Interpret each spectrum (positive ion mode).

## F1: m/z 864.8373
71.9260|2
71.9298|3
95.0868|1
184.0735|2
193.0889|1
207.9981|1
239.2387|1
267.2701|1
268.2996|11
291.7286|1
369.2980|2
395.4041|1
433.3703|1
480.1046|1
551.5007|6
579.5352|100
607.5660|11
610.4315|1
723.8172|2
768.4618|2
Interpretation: Ion formula probably C55H110NO5+. tR 24.9 min.

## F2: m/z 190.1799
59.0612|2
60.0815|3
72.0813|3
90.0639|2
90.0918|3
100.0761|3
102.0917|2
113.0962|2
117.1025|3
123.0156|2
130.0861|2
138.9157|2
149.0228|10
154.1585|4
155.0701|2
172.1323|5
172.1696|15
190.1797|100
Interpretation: Mass differences fit H2O to 172.1696, 2 H2O to 154.1585. Ion formula probably C10H24NO2+. Estimated probability 0.88. tR 25.7 min.

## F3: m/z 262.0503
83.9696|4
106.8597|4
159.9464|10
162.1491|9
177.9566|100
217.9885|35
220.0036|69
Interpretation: Likely inorganic or metal-containing ion. Estimated probability 0.80. tR 25.4 min.

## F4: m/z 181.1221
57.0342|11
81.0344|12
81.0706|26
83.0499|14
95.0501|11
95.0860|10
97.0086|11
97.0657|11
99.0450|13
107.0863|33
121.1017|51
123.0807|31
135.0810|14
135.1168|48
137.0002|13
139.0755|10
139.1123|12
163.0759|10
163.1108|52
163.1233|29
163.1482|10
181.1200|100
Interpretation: Mass differences fit H2O to 163.1108, CH2O2 to 135.1168, C2H6O to 135.0810, C2H4O2 to 121.1017. By mass alone: 139.1123 C9H15O+, 135.1168 C10H15+, 135.0810 C9H11O+, 123.0807 C8H11O+, 121.1017 C9H13+, 107.0863 C8H11+, 81.0706 C6H9+, 57.0342 C3H5O+. Candidate ion formulas, none certain: C11H17O2+ (score 0.88, explains 51%). tR 24.8 min.

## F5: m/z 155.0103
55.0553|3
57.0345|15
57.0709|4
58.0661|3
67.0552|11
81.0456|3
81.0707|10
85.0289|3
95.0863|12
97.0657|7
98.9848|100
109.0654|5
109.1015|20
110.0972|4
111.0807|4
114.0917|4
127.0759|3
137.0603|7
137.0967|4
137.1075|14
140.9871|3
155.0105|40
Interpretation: Mass differences fit H3PO4 to 57.0345. Ion formula probably C3H8O5P+. This spectrum alone may not be enough to confirm it. Estimated probability 0.83. tR 25.8 min.
Chance of each structure for C3H9O6P [M+H-H2O]+: Glycerol 3-phosphate, O=P(O)(O)OCC(O)CO, p=28% | something else, p=72%

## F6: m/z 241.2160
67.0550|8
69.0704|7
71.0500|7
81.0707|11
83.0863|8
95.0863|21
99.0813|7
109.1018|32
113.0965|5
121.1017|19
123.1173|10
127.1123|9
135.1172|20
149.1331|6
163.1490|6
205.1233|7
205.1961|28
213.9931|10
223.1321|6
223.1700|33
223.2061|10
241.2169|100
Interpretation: Mass differences fit H2O to 223.2061, 2 H2O to 205.1961. Likely formula C15H28O2 ([M+H]+, ion C15H29O2+). Estimated probability 0.98. tR 24.8 min.
Chance of each structure for C15H28O2 [M+H]+: CC(C)(O)C1CCC2(C)CCCC(C)(O)C2C1, p=4% | 4-[2-(4-hydroxycyclohexyl)propan-2-yl]cyclohexan-1-ol, CC(C)(C1CCC(O)CC1)C1CCC(O)CC1, p=4% | something else, p=92%

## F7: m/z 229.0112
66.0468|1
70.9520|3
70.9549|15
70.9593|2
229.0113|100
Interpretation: Likely inorganic or metal-containing ion. Estimated probability 0.65. tR 25.5 min.

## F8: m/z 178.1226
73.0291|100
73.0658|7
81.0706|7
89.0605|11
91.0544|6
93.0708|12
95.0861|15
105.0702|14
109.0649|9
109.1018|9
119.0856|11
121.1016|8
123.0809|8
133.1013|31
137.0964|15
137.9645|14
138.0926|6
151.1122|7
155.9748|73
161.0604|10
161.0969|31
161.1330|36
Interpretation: Mass differences fit NH3 to 161.0969, CH3NO to 133.1013. Ion formula probably C11H16NO+. This spectrum alone may not be enough to confirm it. Some main peaks are unassigned, so the spectrum may be mixed. tR 25.4 min.

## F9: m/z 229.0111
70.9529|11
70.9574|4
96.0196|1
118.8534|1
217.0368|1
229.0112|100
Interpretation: Likely inorganic or metal-containing ion. Estimated probability 0.65. tR 25.1 min.

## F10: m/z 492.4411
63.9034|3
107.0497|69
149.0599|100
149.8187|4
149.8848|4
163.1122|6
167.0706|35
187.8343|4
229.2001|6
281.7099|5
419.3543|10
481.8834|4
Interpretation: [M+NH4]+ of C31H54O3; a weak lead is octadecyl 3-(3-tert-butyl-4-hydroxyphenyl)propanoate, CCCCCCCCCCCCCCCCCCOC(=O)CCc1ccc(O)c(C(C)(C)C)c1 or something close to it. Estimated probability 0.52. tR 25.2 min.
Chance of each structure for C31H54O3 [M+NH4]+: octadecyl 3-(3-tert-butyl-4-hydroxyphenyl)propanoate, CCCCCCCCCCCCCCCCCCOC(=O)CCc1ccc(O)c(C(C)(C)C)c1, p=40% | tetradecyl 3-(3,5-ditert-butyl-4-hydroxyphenyl)propanoate, CCCCCCCCCCCCCCOC(=O)CCc1cc(C(C)(C)C)c(O)c(C(C)(C)C)c1, p=4% | something else, p=56%

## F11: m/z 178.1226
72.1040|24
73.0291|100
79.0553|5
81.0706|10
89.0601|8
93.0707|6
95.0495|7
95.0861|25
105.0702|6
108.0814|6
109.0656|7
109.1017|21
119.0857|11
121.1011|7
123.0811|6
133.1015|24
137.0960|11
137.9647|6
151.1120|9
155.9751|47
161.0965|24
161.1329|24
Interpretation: Mass differences fit NH3 to 161.0965, CH3NO to 133.1015. Ion formula probably C11H16NO+. This spectrum alone may not be enough to confirm it. Some main peaks are unassigned, so the spectrum may be mixed. tR 25.8 min.

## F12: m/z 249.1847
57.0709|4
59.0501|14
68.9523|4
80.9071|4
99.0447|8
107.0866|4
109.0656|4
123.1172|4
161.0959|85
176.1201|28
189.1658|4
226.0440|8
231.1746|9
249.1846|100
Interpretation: Likely formula C16H24O2 ([M+H]+, ion C16H25O2+). Estimated probability 0.86. tR 25.2 min.

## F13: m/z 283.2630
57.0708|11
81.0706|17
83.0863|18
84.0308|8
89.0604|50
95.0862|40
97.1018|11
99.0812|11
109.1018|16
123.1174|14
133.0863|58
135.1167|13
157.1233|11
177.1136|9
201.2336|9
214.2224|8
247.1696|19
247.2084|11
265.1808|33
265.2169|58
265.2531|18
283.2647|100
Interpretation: Mass differences fit H2O to 265.2531. Ion formula C18H35O2+; adduct and structure open. Estimated probability 0.90. tR 25.2 min.

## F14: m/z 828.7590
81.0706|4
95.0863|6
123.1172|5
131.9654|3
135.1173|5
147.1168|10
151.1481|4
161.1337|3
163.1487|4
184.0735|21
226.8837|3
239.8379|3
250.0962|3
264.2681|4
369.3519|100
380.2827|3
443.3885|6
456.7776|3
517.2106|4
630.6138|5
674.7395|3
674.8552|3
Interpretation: A weak lead: CE 30:5, C57H94O2, [M+NH4]+. Estimated probability 0.66. tR 24.9 min.

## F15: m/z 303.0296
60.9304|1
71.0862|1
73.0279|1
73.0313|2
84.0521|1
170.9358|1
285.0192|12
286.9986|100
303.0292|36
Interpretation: Mass differences fit H2O to 285.0192. Candidate ion formulas, none certain: C13H12NaO5S+ (score 0.58, explains 82%). Top candidate: [M+Na]+ of C13H12O5S. tR 24.8 min.

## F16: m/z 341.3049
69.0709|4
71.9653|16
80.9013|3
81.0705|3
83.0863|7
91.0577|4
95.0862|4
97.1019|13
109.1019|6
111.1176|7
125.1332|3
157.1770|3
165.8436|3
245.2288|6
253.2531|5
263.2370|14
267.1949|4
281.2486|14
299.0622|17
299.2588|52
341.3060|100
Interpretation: Mass differences fit C3H6 to 299.2588. Likely formula C21H40O3 ([M+H]+, ion C21H41O3+). Estimated probability 0.84. tR 25.2 min.

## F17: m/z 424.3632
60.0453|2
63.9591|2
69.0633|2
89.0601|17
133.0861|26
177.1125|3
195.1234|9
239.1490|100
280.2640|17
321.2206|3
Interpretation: Likely Laureth-5, CCCCCCCCCCCCOCCOCCOCCOCCOCCO or a close isomer (C22H46O6, [M+NH4]+). Estimated probability 0.75. tR 25.2 min.
Chance of each structure for C22H46O6 [M+NH4]+: Laureth-5, CCCCCCCCCCCCOCCOCCOCCOCCOCCO, p=17% | CCCCCCCCCCC(C)OCCOCCOCCOCCOCCO, p=17% | something else, p=66%

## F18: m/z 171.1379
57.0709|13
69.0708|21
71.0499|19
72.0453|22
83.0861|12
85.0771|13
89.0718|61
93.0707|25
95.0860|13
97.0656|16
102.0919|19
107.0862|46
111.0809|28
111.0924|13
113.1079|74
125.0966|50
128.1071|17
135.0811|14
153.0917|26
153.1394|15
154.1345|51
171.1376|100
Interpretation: Mass differences fit C2H6O to 125.0966. Likely formula C10H18O2 ([M+H]+, ion C10H19O2+). tR 25.0 min.

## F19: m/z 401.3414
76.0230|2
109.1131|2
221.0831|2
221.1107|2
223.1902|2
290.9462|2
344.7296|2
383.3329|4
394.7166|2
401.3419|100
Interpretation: Ion formula probably C27H45O2+. tR 25.2 min.

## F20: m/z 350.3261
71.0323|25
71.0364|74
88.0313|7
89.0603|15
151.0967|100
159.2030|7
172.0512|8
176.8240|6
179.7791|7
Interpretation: Ion formula probably C19H44NO4+. Estimated probability 0.61. tR 24.8 min.

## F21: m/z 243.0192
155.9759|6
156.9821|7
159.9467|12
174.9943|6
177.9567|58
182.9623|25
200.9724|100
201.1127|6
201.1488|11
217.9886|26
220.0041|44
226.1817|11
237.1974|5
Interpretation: Likely inorganic or metal-containing ion. Estimated probability 0.80. tR 25.4 min.

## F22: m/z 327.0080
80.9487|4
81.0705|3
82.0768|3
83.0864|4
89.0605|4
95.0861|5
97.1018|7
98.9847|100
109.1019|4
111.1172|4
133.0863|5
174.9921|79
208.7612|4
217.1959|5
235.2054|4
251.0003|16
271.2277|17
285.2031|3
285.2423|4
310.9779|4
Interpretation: Likely formula C9H18Cl3O4P ([M+H]+, ion C9H19Cl3O4P+). tR 25.4 min.

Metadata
Organism: Mus musculus
Acquired on: Q Exactive
Material: whole brain
Extract: chloroform lipid extract, 3x diluted
Genotype: wild type
Study: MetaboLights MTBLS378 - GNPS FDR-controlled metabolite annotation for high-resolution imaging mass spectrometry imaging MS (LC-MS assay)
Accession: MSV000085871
